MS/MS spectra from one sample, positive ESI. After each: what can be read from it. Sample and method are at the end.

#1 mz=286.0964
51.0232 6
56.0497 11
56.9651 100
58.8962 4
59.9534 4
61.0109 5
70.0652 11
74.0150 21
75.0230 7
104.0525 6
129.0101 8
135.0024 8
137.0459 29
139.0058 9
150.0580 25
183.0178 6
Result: By mass alone: 137.0459 C5H5N4O+, 70.0652 C4H8N+, 56.0497 C3H6N+, 51.0232 C4H3+. No formula scored well. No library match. Retention 101 s.

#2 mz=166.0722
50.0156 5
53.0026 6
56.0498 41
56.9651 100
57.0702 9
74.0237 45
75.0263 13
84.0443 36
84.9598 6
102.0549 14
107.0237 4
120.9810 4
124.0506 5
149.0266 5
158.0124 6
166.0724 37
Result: Ion formula probably C6H8N5O+. This spectrum alone may not be enough to confirm it. Retention 102 s.

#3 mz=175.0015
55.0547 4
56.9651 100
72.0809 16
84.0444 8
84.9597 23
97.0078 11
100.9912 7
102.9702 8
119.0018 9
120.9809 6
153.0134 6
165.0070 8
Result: Ion formula probably C5H4KN4O+. This ion alone may not settle the call. Some main peaks are unassigned, so the spectrum may be mixed. Retention 103 s.

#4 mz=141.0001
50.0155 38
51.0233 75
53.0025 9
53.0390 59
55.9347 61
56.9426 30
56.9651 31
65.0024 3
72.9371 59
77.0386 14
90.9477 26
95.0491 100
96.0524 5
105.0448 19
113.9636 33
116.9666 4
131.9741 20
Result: Composition C6H5O2S+; not identified further. Some main peaks are unassigned, so the spectrum may be mixed. Retention 103 s.

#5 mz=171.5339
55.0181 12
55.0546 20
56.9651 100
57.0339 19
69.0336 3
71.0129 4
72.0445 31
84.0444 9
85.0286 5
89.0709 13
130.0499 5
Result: No formula scored well. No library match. Retention 104 s.

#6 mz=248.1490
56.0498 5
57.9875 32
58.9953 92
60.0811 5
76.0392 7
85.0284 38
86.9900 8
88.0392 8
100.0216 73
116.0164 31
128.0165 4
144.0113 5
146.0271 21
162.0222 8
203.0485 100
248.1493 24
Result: Composition C11H22NO5+; not identified further. A better scan would help confirm this. Some main peaks are unassigned, so the spectrum may be mixed. Retention 105 s.

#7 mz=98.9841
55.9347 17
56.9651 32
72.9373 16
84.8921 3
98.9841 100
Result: Likely inorganic or metal-containing ion. Retention 106 s.

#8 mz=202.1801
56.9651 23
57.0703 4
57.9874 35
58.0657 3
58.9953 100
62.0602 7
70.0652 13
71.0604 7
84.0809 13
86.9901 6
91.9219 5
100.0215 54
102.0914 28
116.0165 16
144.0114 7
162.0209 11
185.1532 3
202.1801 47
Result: Composition C11H24NO2+; not identified further. A better scan would help confirm this. Some main peaks are unassigned, so the spectrum may be mixed. Retention 106 s.

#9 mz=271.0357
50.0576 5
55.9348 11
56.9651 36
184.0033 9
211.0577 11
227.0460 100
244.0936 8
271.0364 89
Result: Ion formula probably C8H12N2NaO5S+. Retention 107 s.
Assigned peaks: 184.0033: C5H7NNaO3S+; 211.0577: C8H12NaO5+; 227.0460: C7H12N2NaO3S+; 271.0364: precursor

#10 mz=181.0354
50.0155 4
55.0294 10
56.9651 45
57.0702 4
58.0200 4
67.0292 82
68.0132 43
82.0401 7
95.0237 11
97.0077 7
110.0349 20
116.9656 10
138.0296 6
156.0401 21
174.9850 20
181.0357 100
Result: C6H5N4O3+; most likely C6H4N4O3 as [M+H]+. No structure assigned. Retention 107 s.
Assigned peaks: 55.0294: C2H3N2+; 67.0292: C3H3N2+; 68.0132: C3H2NO+; 82.0401: C3H4N3+; 95.0237: C4H3N2O+; 110.0349: C4H4N3O+; 138.0296: C5H4N3O2+; 181.0357: precursor
Candidates for C6H4N4O3 [M+H]+, with the chance of each: Violapterin, Oc1cnc2c(O)nc(O)nc2n1 (24%); O=c1cnc2[nH]c(=O)[nH]c(=O)c2[nH]1 (6%); 3-methylpurine-2,6,8-trione, Cn1c(=O)[nH]c(=O)c2c1=NC(=O)N=2 (3%); not listed (67%)

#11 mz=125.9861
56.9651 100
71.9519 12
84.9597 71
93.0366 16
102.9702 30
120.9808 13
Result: Likely inorganic or metal-containing ion. Retention 108 s.

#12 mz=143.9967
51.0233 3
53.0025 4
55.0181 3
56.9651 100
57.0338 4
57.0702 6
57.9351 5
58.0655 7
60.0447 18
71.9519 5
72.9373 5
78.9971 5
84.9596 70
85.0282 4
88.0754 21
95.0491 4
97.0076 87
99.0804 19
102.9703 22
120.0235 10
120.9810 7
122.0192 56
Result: No formula scored well. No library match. Retention 108 s.

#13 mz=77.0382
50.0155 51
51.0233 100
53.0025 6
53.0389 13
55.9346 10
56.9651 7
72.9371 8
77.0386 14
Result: Ion formula probably C6H5+. Retention 108 s.
Assigned peaks: 50.0155: C4H2+•; 51.0233: C4H3+; 77.0386: precursor

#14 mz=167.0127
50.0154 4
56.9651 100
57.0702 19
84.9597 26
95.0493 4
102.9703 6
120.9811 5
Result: Likely inorganic or metal-containing ion. Retention 108 s.

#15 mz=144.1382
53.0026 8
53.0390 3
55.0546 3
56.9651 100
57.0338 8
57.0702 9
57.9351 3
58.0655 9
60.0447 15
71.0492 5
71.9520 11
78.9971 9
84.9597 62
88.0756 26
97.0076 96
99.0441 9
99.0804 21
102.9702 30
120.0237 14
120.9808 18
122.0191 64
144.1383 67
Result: Ion formula probably C8H18NO+. This spectrum alone may not be enough to confirm it. Some main peaks are unassigned, so the spectrum may be mixed. Retention 109 s.

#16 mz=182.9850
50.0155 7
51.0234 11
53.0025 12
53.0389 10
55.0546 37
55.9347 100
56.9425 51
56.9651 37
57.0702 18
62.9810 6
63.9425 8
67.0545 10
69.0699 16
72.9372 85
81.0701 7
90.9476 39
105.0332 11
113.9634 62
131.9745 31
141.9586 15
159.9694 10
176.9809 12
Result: Likely inorganic or metal-containing ion. Retention 109 s.

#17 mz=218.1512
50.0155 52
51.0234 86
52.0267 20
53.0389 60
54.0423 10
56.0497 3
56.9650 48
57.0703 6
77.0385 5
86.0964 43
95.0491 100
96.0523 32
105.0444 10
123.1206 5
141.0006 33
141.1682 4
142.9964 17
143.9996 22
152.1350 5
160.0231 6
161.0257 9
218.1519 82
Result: C12H21NNaO+; most likely C12H21NO as [M+Na]+. No structure assigned. This ion alone may not settle the call. Retention 110 s.
Assigned peaks: 50.0155: C4H2+•; 51.0234: C4H3+; 53.0389: C4H5+; 57.0703: C4H9+; 77.0385: C6H5+; 86.0964: C5H12N+; 95.0491: C6H7O+; 218.1519: precursor

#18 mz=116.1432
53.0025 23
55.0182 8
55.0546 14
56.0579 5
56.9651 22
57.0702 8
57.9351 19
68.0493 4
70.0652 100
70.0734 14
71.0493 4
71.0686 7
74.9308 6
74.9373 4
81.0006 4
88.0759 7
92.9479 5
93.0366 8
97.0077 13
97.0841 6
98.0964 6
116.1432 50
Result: Ion formula probably C7H18N+. A better scan would help confirm this. Some main peaks are unassigned, so the spectrum may be mixed. Retention 110 s.

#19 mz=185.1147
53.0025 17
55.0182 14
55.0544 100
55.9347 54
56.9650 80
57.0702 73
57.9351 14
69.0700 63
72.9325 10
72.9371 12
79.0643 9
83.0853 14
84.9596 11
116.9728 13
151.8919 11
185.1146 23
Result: By mass alone: 57.0702 C4H9+. No formula scored well. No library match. Retention 111 s.

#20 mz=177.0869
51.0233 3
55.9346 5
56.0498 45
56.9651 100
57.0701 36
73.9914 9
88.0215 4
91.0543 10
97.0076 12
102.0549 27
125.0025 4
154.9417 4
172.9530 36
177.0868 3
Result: Ion formula probably C6H13N2O4+. Some main peaks are unassigned, so the spectrum may be mixed. Retention 111 s.

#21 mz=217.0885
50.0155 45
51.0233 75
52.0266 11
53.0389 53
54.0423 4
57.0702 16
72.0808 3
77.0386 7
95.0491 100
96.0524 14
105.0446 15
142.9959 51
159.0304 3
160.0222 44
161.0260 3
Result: By mass alone: 95.0491 C6H7O+, 57.0702 C4H9+, 53.0389 C4H5+, 51.0233 C4H3+. Formula candidates: C10H17O3S+ 0.18. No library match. Retention 111 s.

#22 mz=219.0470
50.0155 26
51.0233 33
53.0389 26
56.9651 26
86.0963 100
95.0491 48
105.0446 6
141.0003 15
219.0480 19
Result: Losses from the precursor: C6H6 to 141.0003. By mass alone: 95.0491 C6H7O+, 53.0389 C4H5+, 51.0233 C4H3+. No formula scored well. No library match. Retention 112 s.

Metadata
Sample origin: Homo sapiens
Mass spectrometer: Q Exactive
Sample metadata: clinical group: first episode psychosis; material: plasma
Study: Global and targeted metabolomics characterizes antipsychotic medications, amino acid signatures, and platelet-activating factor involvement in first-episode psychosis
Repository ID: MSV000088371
